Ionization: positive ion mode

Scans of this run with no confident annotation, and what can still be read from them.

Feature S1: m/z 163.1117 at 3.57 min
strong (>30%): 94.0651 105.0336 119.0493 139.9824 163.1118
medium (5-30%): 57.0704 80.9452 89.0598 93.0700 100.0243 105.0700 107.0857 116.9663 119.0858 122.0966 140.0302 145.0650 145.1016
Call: Composition C11H15O+; not identified further.

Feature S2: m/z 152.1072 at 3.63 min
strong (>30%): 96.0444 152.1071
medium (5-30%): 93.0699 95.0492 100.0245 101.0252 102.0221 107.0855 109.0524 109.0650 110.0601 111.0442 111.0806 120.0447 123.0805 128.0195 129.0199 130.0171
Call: C9H14NO+; most likely C9H13NO as [M+H]+. No structure assigned.
Peak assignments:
- 93.0699 C7H9+
- 95.0492 C6H7O+
- 96.0444 C5H6NO+
- 107.0855 C8H11+
- 109.0650 C7H9O+
- 110.0601 C6H8NO+
- 111.0806 C7H11O+
- 123.0805 C8H11O+
- 152.1071 C9H14NO+ precursor

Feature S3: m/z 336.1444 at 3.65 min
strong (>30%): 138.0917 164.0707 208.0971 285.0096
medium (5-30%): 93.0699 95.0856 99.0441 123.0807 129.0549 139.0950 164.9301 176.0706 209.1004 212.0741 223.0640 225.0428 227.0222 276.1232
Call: Ion formula probably C17H22NO6+.
Peak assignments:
- 93.0699 C7H9+
- 95.0856 C7H11+
- 99.0441 C5H7O2+
- 123.0807 C8H11O+
- 129.0549 C6H9O3+
- 138.0917 C8H12NO+
- 164.0707 C9H10NO2+
- 176.0706 C10H10NO2+
- 208.0971 C11H14NO3+
- 276.1232 C15H18NO4+

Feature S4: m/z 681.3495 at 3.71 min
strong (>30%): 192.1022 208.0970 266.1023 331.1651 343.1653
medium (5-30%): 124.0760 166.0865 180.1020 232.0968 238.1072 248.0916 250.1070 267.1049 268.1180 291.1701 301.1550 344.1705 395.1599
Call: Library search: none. Candidate ion formulas, none certain: C36H49N4O9+ 0.09. Fragments with one fitting formula: 166.0865 C9H12NO2+, 124.0760 C7H10NO+.

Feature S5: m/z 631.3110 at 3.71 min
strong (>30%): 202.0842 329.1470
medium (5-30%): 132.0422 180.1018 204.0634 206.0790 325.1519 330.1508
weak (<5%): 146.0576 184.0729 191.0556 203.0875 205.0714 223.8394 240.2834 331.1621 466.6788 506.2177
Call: Ion formula probably C33H44N4NaO7+.
Ranked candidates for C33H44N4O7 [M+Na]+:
- CCC1=C(C)C(Cc2[nH]c(Cc3[nH]c(CC4NC(=O)C(C)=C4CCO)c(C)c3CCC(=O)O)c(CCC(=O)O)c2C)NC1=O (25%)
- something else (75%)
Peak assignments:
- 132.0422 C6H7NNaO+
- 180.1018 C10H14NO2+
- 202.0842 C10H13NNaO2+
- 204.0634 C9H11NNaO3+
- 206.0790 C9H13NNaO3+
- 329.1470 C16H22N2NaO4+

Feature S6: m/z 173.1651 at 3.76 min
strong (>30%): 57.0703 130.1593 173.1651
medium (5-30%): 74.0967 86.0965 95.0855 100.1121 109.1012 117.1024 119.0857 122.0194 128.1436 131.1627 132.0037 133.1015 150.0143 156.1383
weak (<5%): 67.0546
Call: [M+H]+ of C9H20N2O; a weak lead is 1,1-dibutylurea, CCCCN(CCCC)C(N)=O or something close to it. Class: Organic carbonic acids and derivatives.
Ranked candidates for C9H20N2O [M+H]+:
- 1,1-dibutylurea, CCCCN(CCCC)C(N)=O (38%)
- something else (62%)
Peak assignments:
- 57.0703 C4H9+
- 67.0546 C5H7+
- 74.0967 C4H12N+
- 86.0965 C5H12N+
- 95.0855 C7H11+
- 100.1121 C6H14N+
- 109.1012 C8H13+
- 117.1024 C5H13N2O+
- 128.1436 C8H18N+
- 130.1593 C8H20N+
- 156.1383 C9H18NO+
- 173.1651 C9H21N2O+ precursor

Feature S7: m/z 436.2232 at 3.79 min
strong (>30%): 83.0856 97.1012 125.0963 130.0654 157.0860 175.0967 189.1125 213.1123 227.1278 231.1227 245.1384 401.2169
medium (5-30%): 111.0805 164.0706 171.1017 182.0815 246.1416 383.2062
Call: Ion formula probably C25H30N3O4+. This scan alone may not settle the call.
Peak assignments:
- 83.0856 C6H11+
- 97.1012 C7H13+
- 111.0805 C7H11O+
- 125.0963 C8H13O+
- 130.0654 C9H8N+
- 157.0860 C8H13O3+
- 164.0706 C9H10NO2+
- 171.1017 C9H15O3+
- 175.0967 C8H15O4+
- 182.0815 C9H12NO3+
- 189.1125 C9H17O4+
- 213.1123 C11H17O4+
- 227.1278 C12H19O4+

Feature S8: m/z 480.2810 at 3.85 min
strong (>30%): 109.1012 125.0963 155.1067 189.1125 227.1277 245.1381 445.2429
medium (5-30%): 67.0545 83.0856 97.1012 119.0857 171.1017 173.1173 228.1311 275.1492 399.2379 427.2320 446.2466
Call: Ion formula probably C22H42NO10+.
Peak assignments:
- 67.0545 C5H7+
- 83.0856 C6H11+
- 97.1012 C7H13+
- 109.1012 C8H13+
- 119.0857 C9H11+
- 125.0963 C8H13O+
- 155.1067 C9H15O2+
- 171.1017 C9H15O3+
- 173.1173 C9H17O3+
- 189.1125 C9H17O4+
- 227.1277 C12H19O4+
- 245.1381 C12H21O5+
- 275.1492 C13H23O6+
- 399.2379 C21H35O7+
- 427.2320 C22H35O8+
- 445.2429 C22H37O9+

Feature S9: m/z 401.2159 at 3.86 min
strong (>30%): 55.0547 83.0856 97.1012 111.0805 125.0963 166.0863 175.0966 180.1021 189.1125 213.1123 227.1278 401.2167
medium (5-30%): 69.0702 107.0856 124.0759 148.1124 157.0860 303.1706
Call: Ion formula probably C20H33O8+. Another ion of the same compound would help confirm this.
Peak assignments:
- 55.0547 C4H7+
- 69.0702 C5H9+
- 83.0856 C6H11+
- 97.1012 C7H13+
- 107.0856 C8H11+
- 111.0805 C7H11O+
- 125.0963 C8H13O+
- 157.0860 C8H13O3+
- 175.0966 C8H15O4+
- 189.1125 C9H17O4+
- 213.1123 C11H17O4+
- 227.1278 C12H19O4+
- 401.2167 C20H33O8+ precursor

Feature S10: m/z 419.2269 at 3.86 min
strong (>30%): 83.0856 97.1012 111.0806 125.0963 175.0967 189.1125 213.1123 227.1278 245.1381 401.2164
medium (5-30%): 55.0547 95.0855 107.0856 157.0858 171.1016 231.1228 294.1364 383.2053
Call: Ion formula probably C20H35O9+.
Peak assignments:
- 55.0547 C4H7+
- 83.0856 C6H11+
- 95.0855 C7H11+
- 97.1012 C7H13+
- 107.0856 C8H11+
- 111.0806 C7H11O+
- 125.0963 C8H13O+
- 157.0858 C8H13O3+
- 171.1016 C9H15O3+
- 175.0967 C8H15O4+
- 189.1125 C9H17O4+
- 213.1123 C11H17O4+
- 227.1278 C12H19O4+
- 231.1228 C11H19O5+
- 245.1381 C12H21O5+
- 401.2164 C20H33O8+

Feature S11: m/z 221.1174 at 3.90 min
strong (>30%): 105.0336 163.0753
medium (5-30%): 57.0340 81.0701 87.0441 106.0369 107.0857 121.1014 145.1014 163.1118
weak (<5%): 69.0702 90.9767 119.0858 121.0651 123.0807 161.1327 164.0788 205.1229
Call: C13H17O3+; most likely C13H16O3 as [M+H]+. No structure assigned.
Peak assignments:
- 57.0340 C3H5O+
- 81.0701 C6H9+
- 87.0441 C4H7O2+
- 105.0336 C7H5O+
- 107.0857 C8H11+
- 121.1014 C9H13+
- 123.0807 C8H11O+
- 145.1014 C11H13+
- 163.0753 C10H11O2+
- 163.1118 C11H15O+

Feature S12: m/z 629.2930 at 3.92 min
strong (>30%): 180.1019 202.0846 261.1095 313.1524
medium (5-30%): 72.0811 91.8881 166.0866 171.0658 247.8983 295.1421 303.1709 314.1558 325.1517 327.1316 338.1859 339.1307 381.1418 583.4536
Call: C33H42N4NaO7+; most likely C33H42N4O7 as [M+Na]+. No structure assigned. Class: Tetrapyrroles and derivatives.
Peak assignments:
- 72.0811 C4H10N+
- 166.0866 C9H12NO2+
- 180.1019 C10H14NO2+
- 202.0846 C10H13NNaO2+
- 261.1095 C13H18NaO4+
- 295.1421 C16H20N2NaO2+
- 303.1709 C17H23N2O3+
- 313.1524 C16H22N2NaO3+
- 327.1316 C16H20N2NaO4+
- 338.1859 C20H24N3O2+
- 339.1307 C14H19N4O6+

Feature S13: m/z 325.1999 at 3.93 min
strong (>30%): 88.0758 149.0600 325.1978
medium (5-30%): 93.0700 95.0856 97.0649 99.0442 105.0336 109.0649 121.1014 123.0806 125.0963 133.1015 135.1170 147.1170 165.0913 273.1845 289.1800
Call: Ion formula probably C18H29O5+. This scan alone may not settle the call.
Peak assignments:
- 93.0700 C7H9+
- 95.0856 C7H11+
- 97.0649 C6H9O+
- 99.0442 C5H7O2+
- 105.0336 C7H5O+
- 109.0649 C7H9O+
- 121.1014 C9H13+
- 123.0806 C8H11O+
- 125.0963 C8H13O+
- 133.1015 C10H13+
- 135.1170 C10H15+
- 147.1170 C11H15+
- 149.0600 C9H9O2+
- 165.0913 C10H13O2+
- 289.1800 C18H25O3+
- 325.1978 C18H29O5+ precursor

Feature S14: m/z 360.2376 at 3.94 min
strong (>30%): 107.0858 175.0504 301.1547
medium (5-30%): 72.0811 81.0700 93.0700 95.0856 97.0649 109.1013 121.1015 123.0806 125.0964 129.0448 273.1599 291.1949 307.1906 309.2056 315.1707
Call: Composition C18H34NO6+; not identified further. This scan alone may not settle the call.
Peak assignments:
- 81.0700 C6H9+
- 93.0700 C7H9+
- 95.0856 C7H11+
- 97.0649 C6H9O+
- 107.0858 C8H11+
- 109.1013 C8H13+
- 121.1015 C9H13+
- 123.0806 C8H11O+
- 125.0964 C8H13O+
- 307.1906 C18H27O4+

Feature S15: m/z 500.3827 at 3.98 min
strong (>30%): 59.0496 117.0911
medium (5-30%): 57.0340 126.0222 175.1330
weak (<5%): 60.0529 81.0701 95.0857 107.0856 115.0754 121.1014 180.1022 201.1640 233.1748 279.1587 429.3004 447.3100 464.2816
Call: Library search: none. Formula: undetermined. Fragments with one fitting formula: 117.0911 C6H13O2+, 59.0496 C3H7O+, 57.0340 C3H5O+.

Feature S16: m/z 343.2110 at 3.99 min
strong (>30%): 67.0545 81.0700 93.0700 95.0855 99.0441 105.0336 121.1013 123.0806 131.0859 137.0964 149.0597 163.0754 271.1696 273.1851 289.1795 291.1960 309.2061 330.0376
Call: Ion formula probably C18H31O6+. Another ion of the same compound would help confirm this.
Peak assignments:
- 67.0545 C5H7+
- 81.0700 C6H9+
- 93.0700 C7H9+
- 95.0855 C7H11+
- 99.0441 C5H7O2+
- 105.0336 C7H5O+
- 121.1013 C9H13+
- 123.0806 C8H11O+
- 131.0859 C10H11+
- 137.0964 C9H13O+
- 149.0597 C9H9O2+
- 163.0754 C10H11O2+
- 271.1696 C18H23O2+
- 289.1795 C18H25O3+

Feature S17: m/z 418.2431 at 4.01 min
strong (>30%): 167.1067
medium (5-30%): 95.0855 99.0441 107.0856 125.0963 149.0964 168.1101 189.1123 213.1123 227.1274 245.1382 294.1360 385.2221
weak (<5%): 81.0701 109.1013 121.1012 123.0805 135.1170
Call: C20H36NO8+; most likely C20H32O8 as [M+NH4]+. No structure assigned.
Peak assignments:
- 81.0701 C6H9+
- 95.0855 C7H11+
- 99.0441 C5H7O2+
- 107.0856 C8H11+
- 109.1013 C8H13+
- 123.0805 C8H11O+
- 125.0963 C8H13O+
- 149.0964 C10H13O+
- 167.1067 C10H15O2+
- 189.1123 C9H17O4+
- 213.1123 C11H17O4+
- 227.1274 C12H19O4+
- 245.1382 C12H21O5+

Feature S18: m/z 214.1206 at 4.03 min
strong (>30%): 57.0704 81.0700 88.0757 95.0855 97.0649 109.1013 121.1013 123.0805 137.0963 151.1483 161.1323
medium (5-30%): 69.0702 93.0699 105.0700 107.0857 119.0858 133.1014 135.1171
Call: Ion formula probably C12H17NNaO+. Another ion of the same compound would help confirm this.
Peak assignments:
- 57.0704 C4H9+
- 69.0702 C5H9+
- 81.0700 C6H9+
- 88.0757 C4H10NO+
- 93.0699 C7H9+
- 95.0855 C7H11+
- 97.0649 C6H9O+
- 105.0700 C8H9+
- 107.0857 C8H11+
- 109.1013 C8H13+
- 119.0858 C9H11+
- 121.1013 C9H13+
- 123.0805 C8H11O+
- 133.1014 C10H13+
- 135.1171 C10H15+
- 137.0963 C9H13O+
- 161.1323 C12H17+

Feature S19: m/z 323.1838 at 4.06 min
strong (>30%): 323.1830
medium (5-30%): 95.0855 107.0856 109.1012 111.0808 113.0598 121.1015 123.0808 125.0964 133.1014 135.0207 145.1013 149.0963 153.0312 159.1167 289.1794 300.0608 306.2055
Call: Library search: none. Formula: undetermined. Fragments with one fitting formula: 159.1167 C12H15+, 149.0963 C10H13O+, 145.1013 C11H13+, 133.1014 C10H13+, 125.0964 C8H13O+, 123.0808 C8H11O+, 121.1015 C9H13+, 113.0598 C6H9O2+, 111.0808 C7H11O+, 109.1012 C8H13+, 107.0856 C8H11+, 95.0855 C7H11+.

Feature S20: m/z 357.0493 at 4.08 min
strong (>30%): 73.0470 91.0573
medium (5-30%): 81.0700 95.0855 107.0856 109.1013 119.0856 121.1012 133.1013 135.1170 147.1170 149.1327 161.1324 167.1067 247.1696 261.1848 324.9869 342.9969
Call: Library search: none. Formula: undetermined. Fragments with one fitting formula: 149.1327 C11H17+, 147.1170 C11H15+, 135.1170 C10H15+, 133.1013 C10H13+, 121.1012 C9H13+, 119.0856 C9H11+, 109.1013 C8H13+, 107.0856 C8H11+, 95.0855 C7H11+, 81.0700 C6H9+.

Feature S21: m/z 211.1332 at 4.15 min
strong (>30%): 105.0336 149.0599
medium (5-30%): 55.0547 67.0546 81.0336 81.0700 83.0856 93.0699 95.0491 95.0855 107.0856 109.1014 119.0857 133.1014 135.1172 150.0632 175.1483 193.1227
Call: C12H19O3+; most likely C12H18O3 as [M+H]+. No structure assigned.
Peak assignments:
- 55.0547 C4H7+
- 67.0546 C5H7+
- 81.0336 C5H5O+
- 81.0700 C6H9+
- 83.0856 C6H11+
- 93.0699 C7H9+
- 95.0491 C6H7O+
- 95.0855 C7H11+
- 105.0336 C7H5O+
- 107.0856 C8H11+
- 109.1014 C8H13+
- 119.0857 C9H11+
- 133.1014 C10H13+
- 135.1172 C10H15+
- 149.0599 C9H9O2+
- 193.1227 C12H17O2+

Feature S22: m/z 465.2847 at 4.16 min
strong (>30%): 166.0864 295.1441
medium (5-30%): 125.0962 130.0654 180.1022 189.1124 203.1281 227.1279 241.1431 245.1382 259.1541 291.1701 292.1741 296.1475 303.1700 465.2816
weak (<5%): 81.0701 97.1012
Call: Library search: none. Formula: undetermined. Fragments with one fitting formula: 166.0864 C9H12NO2+, 130.0654 C9H8N+, 125.0962 C8H13O+.

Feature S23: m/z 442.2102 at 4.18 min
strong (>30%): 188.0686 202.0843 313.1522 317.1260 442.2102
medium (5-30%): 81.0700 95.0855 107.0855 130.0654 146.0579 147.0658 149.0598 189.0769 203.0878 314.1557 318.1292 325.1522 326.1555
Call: C25H29N3NaO3+; most likely C25H29N3O3 as [M+Na]+. No structure assigned.
Peak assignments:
- 81.0700 C6H9+
- 95.0855 C7H11+
- 107.0855 C8H11+
- 130.0654 C9H8N+
- 146.0579 C7H9NNaO+
- 149.0598 C9H9O2+
- 188.0686 C9H11NNaO2+
- 189.0769 C9H12NNaO2+•
- 202.0843 C10H13NNaO2+
- 313.1522 C16H22N2NaO3+
- 317.1260 C18H18N2NaO2+
- 325.1522 C17H22N2NaO3+
- 442.2102 C25H29N3NaO3+ precursor

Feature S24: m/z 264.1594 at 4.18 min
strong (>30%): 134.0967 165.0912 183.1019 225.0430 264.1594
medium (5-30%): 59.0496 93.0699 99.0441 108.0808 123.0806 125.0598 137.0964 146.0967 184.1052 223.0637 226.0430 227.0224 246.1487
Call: C15H22NO3+; most likely C15H21NO3 as [M+H]+. No structure assigned.
Peak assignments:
- 59.0496 C3H7O+
- 93.0699 C7H9+
- 99.0441 C5H7O2+
- 108.0808 C7H10N+
- 123.0806 C8H11O+
- 125.0598 C7H9O2+
- 134.0967 C9H12N+
- 137.0964 C9H13O+
- 146.0967 C10H12N+
- 165.0912 C10H13O2+
- 183.1019 C10H15O3+
- 246.1487 C15H20NO2+
- 264.1594 C15H22NO3+ precursor

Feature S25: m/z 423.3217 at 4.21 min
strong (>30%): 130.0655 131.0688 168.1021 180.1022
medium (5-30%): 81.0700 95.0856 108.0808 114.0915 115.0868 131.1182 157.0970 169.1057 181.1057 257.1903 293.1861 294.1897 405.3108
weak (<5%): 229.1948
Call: Ion formula probably C24H43N2O4+. This scan alone may not settle the call.
Peak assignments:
- 81.0700 C6H9+
- 95.0856 C7H11+
- 108.0808 C7H10N+
- 114.0915 C6H12NO+
- 115.0868 C5H11N2O+
- 130.0655 C9H8N+
- 131.1182 C6H15N2O+
- 157.0970 C7H13N2O2+
- 168.1021 C9H14NO2+
- 180.1022 C10H14NO2+
- 229.1948 C17H25+
- 293.1861 C16H25N2O3+
- 405.3108 C24H41N2O3+
